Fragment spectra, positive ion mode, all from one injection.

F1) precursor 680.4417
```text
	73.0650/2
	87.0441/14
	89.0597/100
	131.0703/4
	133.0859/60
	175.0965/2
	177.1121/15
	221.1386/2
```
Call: Ion C30H66NO15+, likely [M+NH4]+ of C30H62O15; structure open. Observed at 187 s.
Peaks: 87.0441 = C4H7O2+ | 89.0597 = C4H9O2+ | 131.0703 = C6H11O3+ | 177.1121 = C8H17O4+
Structure candidates for C30H62O15 [M+NH4]+, most likely first: CCOCCOCCOCCOCCOCCOCCOCCOCCOCCOCCOCCOCCOCCOCCO: 43% | OCCOCCOCCOCCOCCOCCOCCCCOCCOCCOCCOCCOCCOCCOCCO: 17% | something else: 40%

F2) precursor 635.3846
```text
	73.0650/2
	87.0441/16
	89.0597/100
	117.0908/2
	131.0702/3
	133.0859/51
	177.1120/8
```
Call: [M+H]+ of C28H58O15, probably HO-PEG14-OH, OCCOCCOCCOCCOCCOCCOCCOCCOCCOCCOCCOCCOCCOCCO. Observed at 188 s.
Peaks: 87.0441 = C4H7O2+ | 89.0597 = C4H9O2+ | 177.1120 = C8H17O4+
Structure candidates for C28H58O15 [M+H]+, most likely first: HO-PEG14-OH, OCCOCCOCCOCCOCCOCCOCCOCCOCCOCCOCCOCCOCCOCCO: 83% | something else: 17%

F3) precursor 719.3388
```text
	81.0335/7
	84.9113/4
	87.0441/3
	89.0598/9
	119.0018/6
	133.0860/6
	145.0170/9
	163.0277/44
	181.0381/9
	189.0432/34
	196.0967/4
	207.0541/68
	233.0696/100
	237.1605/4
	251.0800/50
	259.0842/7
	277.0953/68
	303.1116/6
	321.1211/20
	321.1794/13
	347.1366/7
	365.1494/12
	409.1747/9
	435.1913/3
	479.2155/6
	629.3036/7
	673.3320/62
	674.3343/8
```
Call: Losses from the precursor: CH2O2 to 673.3320. By mass alone: 89.0598 C4H9O2+, 81.0335 C5H5O+. Observed at 188 s.

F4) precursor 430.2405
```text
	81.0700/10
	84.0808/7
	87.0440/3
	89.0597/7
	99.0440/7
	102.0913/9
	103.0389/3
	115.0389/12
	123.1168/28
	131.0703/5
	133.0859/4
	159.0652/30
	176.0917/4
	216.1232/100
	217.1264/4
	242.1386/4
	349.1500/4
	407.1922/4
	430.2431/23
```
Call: [M+H]+ of C21H35NO8, probably COC(=O)CCC(=O)OCCN1C(C)(C)CC(OC(=O)CCC(=O)OC)CC1(C)C. Observed at 190 s.
Peaks: 81.0700 = C6H9+ | 84.0808 = C5H10N+ tetrahydropyridinium (piperidine type) | 89.0597 = C4H9O2+ | 99.0440 = C5H7O2+ | 102.0913 = C5H12NO+ | 115.0389 = C5H7O3+ | 123.1168 = C9H15+ | 131.0703 = C6H11O3+ | 159.0652 = C7H11O4+ | 176.0917 = C7H14NO4+ | 216.1232 = C10H18NO4+ | 242.1386 = C12H20NO4+ (C9H16O4 lost) | 430.2431 = C21H36NO8+ (precursor)
Structure candidates for C21H35NO8 [M+H]+, most likely first: COC(=O)CCC(=O)OCCN1C(C)(C)CC(OC(=O)CCC(=O)OC)CC1(C)C: 77% | something else: 23%

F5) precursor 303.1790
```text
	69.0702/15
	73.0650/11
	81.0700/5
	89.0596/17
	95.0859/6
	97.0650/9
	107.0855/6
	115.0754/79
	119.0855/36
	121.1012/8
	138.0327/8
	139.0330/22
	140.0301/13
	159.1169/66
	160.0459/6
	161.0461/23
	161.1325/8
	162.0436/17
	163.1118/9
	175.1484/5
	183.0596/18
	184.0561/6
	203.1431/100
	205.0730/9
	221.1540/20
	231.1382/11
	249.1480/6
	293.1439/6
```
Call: Ion C15H27O6+, likely [M+H]+ of C15H26O6; structure open. Observed at 177 s.
Peaks: 69.0702 = C5H9+ | 73.0650 = C4H9O+ | 81.0700 = C6H9+ | 89.0596 = C4H9O2+ | 95.0859 = C7H11+ | 97.0650 = C6H9O+ | 107.0855 = C8H11+ (C7H16O6 lost) | 115.0754 = C6H11O2+ (C9H16O4 lost) | 119.0855 = C9H11+ (C6H16O6 lost) | 121.1012 = C9H13+ (C6H14O6 lost) | 159.1169 = C12H15+ (C3H12O6 lost) | 161.1325 = C12H17+ (C3H10O6 lost) | 163.1118 = C11H15O+ (C4H12O5 lost) | 175.1484 = C13H19+ (C2H8O6 lost) | 203.1431 = C14H19O+ (CH8O5 lost) | 221.1540 = C14H21O2+ (CH6O4 lost) | 231.1382 = C15H19O2+ (H8O4 lost) | 249.1480 = C15H21O3+ (3 H2O lost)

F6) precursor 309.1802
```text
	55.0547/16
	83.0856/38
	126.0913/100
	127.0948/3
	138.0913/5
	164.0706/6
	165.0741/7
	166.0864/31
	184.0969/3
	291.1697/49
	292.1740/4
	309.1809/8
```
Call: Tentative composition C16H25N2O4+. This scan alone may not settle the call. Observed at 185 s.
Peaks: 55.0547 = C4H7+ | 83.0856 = C6H11+ | 126.0913 = C7H12NO+ (C9H13NO3 lost) | 138.0913 = C8H12NO+ (C8H13NO3 lost) | 164.0706 = C9H10NO2+ (C7H15NO2 lost) | 166.0864 = C9H12NO2+ (C7H13NO2 lost) | 291.1697 = C16H23N2O3+ (H2O lost) | 309.1809 = C16H25N2O4+ (precursor)

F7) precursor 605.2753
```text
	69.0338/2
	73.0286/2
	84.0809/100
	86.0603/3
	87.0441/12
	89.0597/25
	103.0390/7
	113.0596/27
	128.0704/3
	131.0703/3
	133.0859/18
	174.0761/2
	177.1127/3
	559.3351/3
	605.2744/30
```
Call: Candidate ion formulas, none certain: C23H45N2O16+ (score 0.50, explains 92%). If C23H45N2O16+: peaks explained: 113.0596 C6H9O2+, 103.0390 C4H7O3+, 89.0597 C4H9O2+, 87.0441 C4H7O2+, 84.0809 C5H10N+. Observed at 181 s.

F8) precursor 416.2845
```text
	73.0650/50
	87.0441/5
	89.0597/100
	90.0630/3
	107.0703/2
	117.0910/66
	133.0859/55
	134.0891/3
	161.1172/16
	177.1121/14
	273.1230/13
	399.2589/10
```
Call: [M+NH4]+ of C18H38O9, probably 3,6,9,12,15,18,21,24-octaoxahexacosan-1-ol, CCOCCOCCOCCOCCOCCOCCOCCOCCO. Observed at 184 s.
Peaks: 73.0650 = C4H9O+ | 87.0441 = C4H7O2+ | 89.0597 = C4H9O2+ | 117.0910 = C6H13O2+ | 161.1172 = C8H17O3+ | 177.1121 = C8H17O4+ | 399.2589 = C18H39O9+ (NH3 lost)
Structure candidates for C18H38O9 [M+NH4]+, most likely first: 3,6,9,12,15,18,21,24-octaoxahexacosan-1-ol, CCOCCOCCOCCOCCOCCOCCOCCOCCO: 74% | something else: 26%

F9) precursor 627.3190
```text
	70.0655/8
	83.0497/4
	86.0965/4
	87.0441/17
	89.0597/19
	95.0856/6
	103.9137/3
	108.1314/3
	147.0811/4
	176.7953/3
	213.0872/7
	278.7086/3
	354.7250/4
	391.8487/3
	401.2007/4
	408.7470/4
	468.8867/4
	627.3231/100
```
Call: By mass alone: 95.0856 C7H11+, 89.0597 C4H9O2+, 87.0441 C4H7O2+, 86.0965 C5H12N+, 83.0497 C5H7O+, 70.0655 C4H8N+. Observed at 180 s.

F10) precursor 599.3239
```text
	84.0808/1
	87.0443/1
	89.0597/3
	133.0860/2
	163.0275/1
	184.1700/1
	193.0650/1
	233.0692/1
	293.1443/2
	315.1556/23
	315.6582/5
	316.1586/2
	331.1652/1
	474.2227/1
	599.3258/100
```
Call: Ion C25H52NaO14+, likely [M+Na]+ of C25H52O14; structure open. This ion alone may not settle the call. Observed at 181 s.
Peaks: 89.0597 = C4H9O2+ | 599.3258 = C25H52NaO14+ (precursor)

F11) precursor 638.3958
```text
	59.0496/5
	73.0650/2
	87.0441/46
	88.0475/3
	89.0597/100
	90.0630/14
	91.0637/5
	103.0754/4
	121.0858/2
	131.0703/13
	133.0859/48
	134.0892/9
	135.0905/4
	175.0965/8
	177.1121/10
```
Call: Ion C27H60NO15+, likely [M+NH4]+ of C27H56O15; structure open. Observed at 186 s.
Peaks: 59.0496 = C3H7O+ | 87.0441 = C4H7O2+ | 89.0597 = C4H9O2+ | 103.0754 = C5H11O2+ | 131.0703 = C6H11O3+ | 175.0965 = C8H15O4+ | 177.1121 = C8H17O4+

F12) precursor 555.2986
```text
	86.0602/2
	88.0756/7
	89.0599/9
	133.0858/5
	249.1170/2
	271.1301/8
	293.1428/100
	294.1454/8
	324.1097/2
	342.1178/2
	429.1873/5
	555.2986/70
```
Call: Tentative composition C23H48NaO13+. This ion alone may not settle the call. Much of the strong signal is not assigned to this ion. Observed at 177 s.

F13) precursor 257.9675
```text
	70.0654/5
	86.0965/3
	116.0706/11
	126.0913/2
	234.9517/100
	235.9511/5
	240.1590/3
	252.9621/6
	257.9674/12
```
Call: Unassigned. Observed at 180 s.

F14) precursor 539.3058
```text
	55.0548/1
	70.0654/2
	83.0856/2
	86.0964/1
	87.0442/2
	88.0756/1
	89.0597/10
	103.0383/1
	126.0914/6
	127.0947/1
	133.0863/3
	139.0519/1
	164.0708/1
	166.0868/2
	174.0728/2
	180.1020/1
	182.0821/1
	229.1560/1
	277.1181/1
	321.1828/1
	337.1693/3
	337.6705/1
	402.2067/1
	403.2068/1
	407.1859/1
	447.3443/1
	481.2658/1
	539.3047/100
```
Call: By mass alone: 166.0868 C9H12NO2+, 126.0914 C7H12NO+, 103.0383 C4H7O3+, 89.0597 C4H9O2+, 88.0756 C4H10NO+, 87.0442 C4H7O2+, 86.0964 C5H12N+, 83.0856 C6H11+, 70.0654 C4H8N+, 55.0548 C4H7+. Observed at 189 s.

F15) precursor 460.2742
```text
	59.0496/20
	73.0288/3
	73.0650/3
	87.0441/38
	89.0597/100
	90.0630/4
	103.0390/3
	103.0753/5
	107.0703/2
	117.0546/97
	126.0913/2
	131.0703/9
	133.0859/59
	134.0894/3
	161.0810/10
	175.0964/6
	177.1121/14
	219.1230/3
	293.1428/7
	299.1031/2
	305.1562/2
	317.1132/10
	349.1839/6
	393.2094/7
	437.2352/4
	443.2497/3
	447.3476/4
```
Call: Tentatively COC(=O)COCCOCCOCCOCCOCCOCCOCCOCCO or a related isomer (C19H38O11, [M+NH4]+). Observed at 179 s.
Peaks: 59.0496 = C3H7O+ | 87.0441 = C4H7O2+ | 89.0597 = C4H9O2+ | 103.0753 = C5H11O2+ | 117.0546 = C5H9O3+ | 131.0703 = C6H11O3+ | 161.0810 = C7H13O4+ | 175.0964 = C8H15O4+ | 177.1121 = C8H17O4+ | 349.1839 = C16H29O8+ (C3H13NO3 lost)
Structure candidates for C19H38O11 [M+NH4]+, most likely first: COC(=O)COCCOCCOCCOCCOCCOCCOCCOCCO: 38% | O=C(O)CCOCCOCCOCCOCCOCCOCCOCCOCCO: 17% | something else: 45%

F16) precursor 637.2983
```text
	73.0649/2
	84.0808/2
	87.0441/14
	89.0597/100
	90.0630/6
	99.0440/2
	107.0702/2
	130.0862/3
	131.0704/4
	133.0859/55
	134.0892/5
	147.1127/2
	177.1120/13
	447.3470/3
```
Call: By mass alone: 89.0597 C4H9O2+, 87.0441 C4H7O2+. Observed at 180 s.

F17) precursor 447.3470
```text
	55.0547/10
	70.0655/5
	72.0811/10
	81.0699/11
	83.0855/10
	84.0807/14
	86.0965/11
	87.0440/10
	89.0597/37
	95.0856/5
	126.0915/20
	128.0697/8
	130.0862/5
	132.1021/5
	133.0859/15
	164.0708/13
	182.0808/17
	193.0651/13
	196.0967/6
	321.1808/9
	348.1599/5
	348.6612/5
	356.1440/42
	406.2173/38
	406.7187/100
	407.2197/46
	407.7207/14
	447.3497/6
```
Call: By mass alone: 132.1021 C6H14NO2+, 126.0915 C7H12NO+, 89.0597 C4H9O2+, 87.0440 C4H7O2+, 86.0965 C5H12N+, 84.0807 C5H10N+, 83.0855 C6H11+, 81.0699 C6H9+, 72.0811 C4H10N+, 70.0655 C4H8N+, 55.0547 C4H7+. Observed at 188 s.

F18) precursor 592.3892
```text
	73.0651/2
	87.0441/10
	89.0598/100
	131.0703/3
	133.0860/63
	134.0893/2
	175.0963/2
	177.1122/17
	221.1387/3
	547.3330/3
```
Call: Ion C26H58NO13+, likely [M+NH4]+ of C26H54O13; structure open. Observed at 177 s.
Peaks: 87.0441 = C4H7O2+ | 89.0598 = C4H9O2+ | 177.1122 = C8H17O4+
Structure candidates for C26H54O13 [M+NH4]+, most likely first: CCOCCOCCOCCOCCOCCOCCOCCOCCOCCOCCOCCOCCO: 43% | OCCOCCOCCOCCOCCOCCCCOCCOCCOCCOCCOCCOCCO: 5% | something else: 52%

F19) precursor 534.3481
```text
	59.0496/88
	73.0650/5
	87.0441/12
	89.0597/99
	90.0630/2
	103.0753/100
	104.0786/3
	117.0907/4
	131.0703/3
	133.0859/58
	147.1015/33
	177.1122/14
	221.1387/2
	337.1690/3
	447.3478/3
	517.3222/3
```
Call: [M+NH4]+ of C23H48O12, probably COCCOCCOCCOCCOCCOCCOCCOCCOCCOCCOCCO. Observed at 188 s.
Peaks: 59.0496 = C3H7O+ | 73.0650 = C4H9O+ | 87.0441 = C4H7O2+ | 89.0597 = C4H9O2+ | 103.0753 = C5H11O2+ | 117.0907 = C6H13O2+ | 147.1015 = C7H15O3+ | 177.1122 = C8H17O4+
Structure candidates for C23H48O12 [M+NH4]+, most likely first: COCCOCCOCCOCCOCCOCCOCCOCCOCCOCCOCCO: 72% | something else: 28%

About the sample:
Sample origin: Homo sapiens
Mass spectrometer: Q Exactive
Study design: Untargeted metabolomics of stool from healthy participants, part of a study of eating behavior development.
This injection: material: stool; extract: ethanol-water (9:1); method: C18 RP-UHPLC, Q Exactive, positive mode; clinical group: healthy
Dataset: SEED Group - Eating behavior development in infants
